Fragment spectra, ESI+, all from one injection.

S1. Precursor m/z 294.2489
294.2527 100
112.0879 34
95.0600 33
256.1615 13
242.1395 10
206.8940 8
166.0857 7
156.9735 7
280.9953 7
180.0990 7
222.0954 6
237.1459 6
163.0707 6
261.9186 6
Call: No annotation. RT = 279 s

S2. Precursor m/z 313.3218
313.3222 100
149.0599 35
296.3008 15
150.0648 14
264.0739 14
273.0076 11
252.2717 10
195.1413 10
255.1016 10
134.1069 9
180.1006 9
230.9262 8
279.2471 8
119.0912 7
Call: The ion is C19H41N2O+. This scan alone may not settle the call. RT = 313 s

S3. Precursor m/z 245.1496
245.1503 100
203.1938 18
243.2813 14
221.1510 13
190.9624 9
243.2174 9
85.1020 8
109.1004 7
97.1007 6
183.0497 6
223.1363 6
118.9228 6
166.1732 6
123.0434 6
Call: Fragments with one fitting formula: 109.1004 C8H13+, 97.1007 C7H13+, 85.1020 C6H13+. RT = 368 s

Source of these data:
Organism: Homo sapiens
Acquired on: impact
This injection: material: feces; extract: ethanol-water (9:1); method: C18 reverse phase, ESI positive, Maxis Impact HD; time: day 24; clinical group: healthy
Dataset: Malawi Legume Study
MassIVE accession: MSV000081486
